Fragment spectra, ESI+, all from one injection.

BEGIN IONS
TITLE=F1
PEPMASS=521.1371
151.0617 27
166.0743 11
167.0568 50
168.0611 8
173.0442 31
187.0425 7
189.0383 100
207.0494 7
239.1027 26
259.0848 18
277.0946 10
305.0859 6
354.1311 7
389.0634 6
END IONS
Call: Low-mass fragments fit 167.0568 C6H7N4O2+, 151.0617 C6H7N4O+. No formula scored well. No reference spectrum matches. Retention 0.5 min.

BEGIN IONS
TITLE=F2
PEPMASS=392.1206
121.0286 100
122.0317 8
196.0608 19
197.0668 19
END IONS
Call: No formula scored well. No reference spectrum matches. Retention 0.9 min.

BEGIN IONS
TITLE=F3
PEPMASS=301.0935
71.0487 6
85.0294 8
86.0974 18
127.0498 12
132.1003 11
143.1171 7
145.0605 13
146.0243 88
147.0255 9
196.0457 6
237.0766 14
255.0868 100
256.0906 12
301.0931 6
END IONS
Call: Precursor loses CH2O2 to 255.0868, CH2O2 + H2O to 237.0766. C14H13N4O4+; most likely C14H12N4O4 as [M+H]+. No structure assigned. Retention 1.0 min.

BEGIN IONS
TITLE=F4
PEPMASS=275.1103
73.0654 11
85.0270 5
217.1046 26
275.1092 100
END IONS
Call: Tentative composition C10H20NaO7+. (p = 0.70). Retention 1.2 min.

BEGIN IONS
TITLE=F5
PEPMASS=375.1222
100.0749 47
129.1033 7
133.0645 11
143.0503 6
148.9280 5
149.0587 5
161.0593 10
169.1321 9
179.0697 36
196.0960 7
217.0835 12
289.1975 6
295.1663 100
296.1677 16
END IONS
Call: Precursor loses SO3 to 295.1663. Low-mass fragments fit 133.0645 C9H9O+. No formula scored well. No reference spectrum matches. Retention 1.3 min.

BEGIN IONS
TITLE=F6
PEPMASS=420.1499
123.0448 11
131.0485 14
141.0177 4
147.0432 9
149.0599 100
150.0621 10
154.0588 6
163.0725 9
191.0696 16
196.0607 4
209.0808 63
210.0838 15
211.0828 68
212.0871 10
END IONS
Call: C17H26NO11+; most likely C17H22O11 as [M+NH4]+. No structure assigned. (p = 0.90). Retention 1.4 min.
Structure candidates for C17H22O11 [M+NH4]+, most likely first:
  O=C(CCC(O)Cc1ccc(O)c(O)c1)OC1OC(C(=O)O)C(O)C(O)C1O 18%
  O=C(CCC(O)Cc1cc(O)cc(O)c1)OC1OC(C(=O)O)C(O)C(O)C1O 4%
  not listed 78%

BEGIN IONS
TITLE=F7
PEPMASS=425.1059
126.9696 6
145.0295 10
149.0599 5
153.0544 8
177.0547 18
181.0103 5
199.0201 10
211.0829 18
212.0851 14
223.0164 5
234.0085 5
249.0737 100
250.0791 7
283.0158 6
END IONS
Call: Precursor loses C6H8O6 to 249.0737. Tentative composition C17H22NaO11+. (p = 0.77). Retention 1.4 min.

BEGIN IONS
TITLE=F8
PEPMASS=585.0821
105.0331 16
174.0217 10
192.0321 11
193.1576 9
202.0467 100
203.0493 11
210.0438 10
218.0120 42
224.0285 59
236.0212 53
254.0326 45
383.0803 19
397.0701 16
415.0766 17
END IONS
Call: Low-mass fragments fit 105.0331 C7H5O+. Commonly read as 105.0331 (benzoyl), though other structures fit. No formula scored well. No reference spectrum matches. Retention 1.7 min.

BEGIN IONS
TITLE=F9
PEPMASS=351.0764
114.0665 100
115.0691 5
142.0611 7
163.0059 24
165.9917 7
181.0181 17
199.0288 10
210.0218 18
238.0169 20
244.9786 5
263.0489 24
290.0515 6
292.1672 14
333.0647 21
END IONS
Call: Precursor loses H2O to 333.0647. Tentative composition C14H15N4O5S+. (p = 0.63). Retention 1.8 min.

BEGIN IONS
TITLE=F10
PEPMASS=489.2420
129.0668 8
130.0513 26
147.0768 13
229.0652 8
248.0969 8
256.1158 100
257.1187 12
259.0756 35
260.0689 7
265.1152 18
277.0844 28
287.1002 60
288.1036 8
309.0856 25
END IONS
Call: Tentatively Methyl pantothenate, COC(=O)CCNC(=O)C(O)C(C)(C)CO (C10H19NO5, [2M+Na]+). Likely class: Carboxylic acids and derivatives. Another ion of the same compound would help confirm this. (p = 0.59). Retention 2.1 min.

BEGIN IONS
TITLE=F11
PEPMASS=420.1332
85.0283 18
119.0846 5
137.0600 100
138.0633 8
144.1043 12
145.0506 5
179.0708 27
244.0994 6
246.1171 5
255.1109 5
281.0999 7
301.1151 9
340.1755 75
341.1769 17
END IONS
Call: Precursor loses SO3 to 340.1755. Low-mass fragments fit 145.0506 C7H5N4+, 137.0600 C8H9O2+, 85.0283 C4H5O2+. No formula scored well. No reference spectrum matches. Retention 2.6 min.

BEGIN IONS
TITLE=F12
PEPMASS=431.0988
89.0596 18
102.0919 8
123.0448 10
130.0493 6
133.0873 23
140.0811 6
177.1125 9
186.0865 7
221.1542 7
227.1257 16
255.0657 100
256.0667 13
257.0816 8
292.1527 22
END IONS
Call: Precursor loses C6H8O6 to 255.0657. Low-mass fragments fit 102.0919 C5H12NO+, 89.0596 C4H9O2+. Commonly read as 89.0596 (polyethylene glycol unit), though other structures fit. No formula scored well. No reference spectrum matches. Retention 3.0 min.

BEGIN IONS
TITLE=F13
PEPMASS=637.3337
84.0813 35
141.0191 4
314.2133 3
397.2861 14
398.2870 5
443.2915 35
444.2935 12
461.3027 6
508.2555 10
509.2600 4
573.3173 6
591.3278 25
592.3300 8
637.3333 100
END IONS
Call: Precursor loses CH2O2 to 591.3278, CH2O2 + H2O to 573.3173. Low-mass fragments fit 84.0813 C5H10N+. Commonly read as 84.0813 (lysine or pipecolate immonium), though other structures fit. No formula scored well. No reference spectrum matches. Retention 3.1 min.

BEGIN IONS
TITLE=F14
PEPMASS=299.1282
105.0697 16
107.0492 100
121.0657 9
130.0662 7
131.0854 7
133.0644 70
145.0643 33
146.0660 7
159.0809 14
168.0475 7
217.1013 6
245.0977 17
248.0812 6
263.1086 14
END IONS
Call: [M+H]+ of C18H18O4, probably Enterolactone, O=C1OCC(Cc2cccc(O)c2)C1Cc1cccc(O)c1. Likely class: Furanoid lignans. (p = 0.87). Retention 3.4 min.
Structure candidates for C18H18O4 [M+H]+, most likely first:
  Enterolactone, O=C1OCC(Cc2cccc(O)c2)C1Cc1cccc(O)c1 87%
  not listed 13%

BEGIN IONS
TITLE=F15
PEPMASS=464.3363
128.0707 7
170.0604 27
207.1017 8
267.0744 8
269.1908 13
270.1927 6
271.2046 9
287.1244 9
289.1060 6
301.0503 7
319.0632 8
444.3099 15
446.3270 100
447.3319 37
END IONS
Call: Low-mass fragments fit 128.0707 C6H10NO2+. No formula scored well. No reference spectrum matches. Retention 3.4 min.

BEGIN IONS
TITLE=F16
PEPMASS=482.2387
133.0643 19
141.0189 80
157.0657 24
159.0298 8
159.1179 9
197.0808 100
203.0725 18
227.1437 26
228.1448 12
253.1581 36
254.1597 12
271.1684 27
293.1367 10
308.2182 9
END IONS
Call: Low-mass fragments fit 141.0189 C6H5O4+. No formula scored well. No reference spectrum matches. Retention 3.6 min.

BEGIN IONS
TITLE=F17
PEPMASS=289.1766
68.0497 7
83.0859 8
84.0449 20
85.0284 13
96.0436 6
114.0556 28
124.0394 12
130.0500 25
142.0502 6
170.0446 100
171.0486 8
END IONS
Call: Low-mass fragments fit 130.0500 C5H8NO3+, 85.0284 C4H5O2+, 84.0449 C4H6NO+. Commonly read as 84.0449 (glutamate or glutamine fragment), though other structures fit. No formula scored well. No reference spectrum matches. Retention 3.9 min.

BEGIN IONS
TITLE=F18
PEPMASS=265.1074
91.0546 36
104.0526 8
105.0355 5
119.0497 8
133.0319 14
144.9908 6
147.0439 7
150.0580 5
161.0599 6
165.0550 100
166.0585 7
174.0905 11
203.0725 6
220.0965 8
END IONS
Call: Ion formula C14H17O5+; adduct and structure open. This scan alone may not settle the call. (p = 0.95). Retention 3.9 min.

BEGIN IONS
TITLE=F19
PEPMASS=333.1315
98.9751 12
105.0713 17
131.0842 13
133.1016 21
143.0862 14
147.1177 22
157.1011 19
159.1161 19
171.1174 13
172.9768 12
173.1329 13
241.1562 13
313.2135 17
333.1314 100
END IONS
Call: Tentative composition C16H22NaO6+. (p = 0.89). Retention 4.0 min.

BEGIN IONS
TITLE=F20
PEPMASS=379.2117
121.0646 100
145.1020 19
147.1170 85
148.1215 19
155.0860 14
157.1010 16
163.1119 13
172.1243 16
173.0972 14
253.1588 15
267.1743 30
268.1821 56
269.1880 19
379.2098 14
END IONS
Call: Main product ions: 267.1743 C19H23O+, 253.1588 C18H21O+, 157.1010 C12H13+, 147.1170 C11H15+, 145.1020 C11H13+, 121.0646 C8H9O+. C21H31O6+; most likely C21H30O6 as [M+H]+. No structure assigned. (p = 0.75). Retention 4.1 min.
Structure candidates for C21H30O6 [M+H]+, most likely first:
  CC12CCC(=O)C=C1CCC1C2C(O)CC2(C)C1CCC2(O)C(=O)C(O)O 23%
  CC12CCC(=O)C=C1CCC1C2C(O)CC23COC(O)(CO)C2(O)CCC13 8%
  18-hydroxycortisol, CC12CCC(=O)C=C1CCC1C2C(O)CC2(CO)C1CCC2(O)C(=O)CO 5%
  CC12CCC(=O)C=C1CCC1C2C(O)(O)CC2(C)C1CCC2(O)C(=O)CO 4%
  CC12CCC(=O)C=C1CCC1C2C(O)CC2(C)C(O)(C(=O)CO)CCC12O 3%
  not listed 57%

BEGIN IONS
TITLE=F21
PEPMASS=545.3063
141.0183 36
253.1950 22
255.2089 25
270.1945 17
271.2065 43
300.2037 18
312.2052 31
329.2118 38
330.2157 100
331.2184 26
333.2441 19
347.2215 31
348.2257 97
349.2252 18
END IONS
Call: Low-mass fragments fit 141.0183 C6H5O4+. No formula scored well. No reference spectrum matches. Retention 4.1 min.

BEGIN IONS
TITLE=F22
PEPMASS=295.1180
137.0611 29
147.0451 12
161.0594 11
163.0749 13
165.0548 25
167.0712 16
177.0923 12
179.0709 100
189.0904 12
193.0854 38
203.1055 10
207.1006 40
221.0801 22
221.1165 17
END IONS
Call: Precursor loses C2H2O3 to 221.1165, C5H8O4 to 163.0749. C15H19O6+; most likely C15H18O6 as [M+H]+. No structure assigned. (p = 0.82). Retention 4.4 min.

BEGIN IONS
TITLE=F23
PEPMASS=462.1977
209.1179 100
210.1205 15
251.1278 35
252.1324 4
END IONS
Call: C20H32NO11+; most likely C20H28O11 as [M+NH4]+. No structure assigned. Another ion of the same compound would help confirm this. (p = 0.79). Retention 4.7 min.

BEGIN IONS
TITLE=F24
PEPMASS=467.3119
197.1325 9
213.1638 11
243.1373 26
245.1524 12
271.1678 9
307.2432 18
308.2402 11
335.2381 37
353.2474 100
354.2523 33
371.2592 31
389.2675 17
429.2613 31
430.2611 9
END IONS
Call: Candidate ion formulas, none certain: C25H43N2O6+ (score 0.23, explains 56%). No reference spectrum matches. Retention 4.9 min.

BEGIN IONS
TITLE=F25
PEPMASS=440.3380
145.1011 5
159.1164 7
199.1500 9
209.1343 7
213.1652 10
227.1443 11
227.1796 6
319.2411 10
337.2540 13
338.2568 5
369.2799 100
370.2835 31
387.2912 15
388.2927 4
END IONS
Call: Likely Cholic Acid, Methyl Ester, COC(=O)CCC(C)C1CCC2C3C(O)CC4CC(O)CCC4(C)C3CC(O)C12C or a close isomer (C25H42O5, [M+NH4]+). Likely class: Steroids and steroid derivatives. (p = 0.89). Retention 6.0 min.
Structure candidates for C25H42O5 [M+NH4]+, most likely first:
  Cholic Acid, Methyl Ester, COC(=O)CCC(C)C1CCC2C3C(O)CC4CC(O)CCC4(C)C3CC(O)C12C 27%
  CC(CC(C)C1CCC2C3C(O)CC4CC(O)CCC4(C)C3CC(O)C12C)C(=O)O 6%
  COC(=O)CCC(C)C1CC(O)C2C3C(O)CC4CC(O)CCC4(C)C3CCC12C 3%
  not listed 64%

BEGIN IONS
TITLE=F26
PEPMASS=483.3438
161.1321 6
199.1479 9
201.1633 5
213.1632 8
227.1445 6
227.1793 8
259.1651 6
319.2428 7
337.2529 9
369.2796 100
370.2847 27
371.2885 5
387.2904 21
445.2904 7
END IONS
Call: Tentative composition C26H47N2O6+. (p = 0.80). Retention 6.0 min.

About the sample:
Source: Homo sapiens
MS platform: maXis
Study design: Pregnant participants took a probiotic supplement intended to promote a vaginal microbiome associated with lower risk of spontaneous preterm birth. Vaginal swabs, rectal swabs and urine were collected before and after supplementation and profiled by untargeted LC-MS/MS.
Treatment: after probiotic supplement
Clinical group: pregnant
Method: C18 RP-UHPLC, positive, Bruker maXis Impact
Material: urine
Title: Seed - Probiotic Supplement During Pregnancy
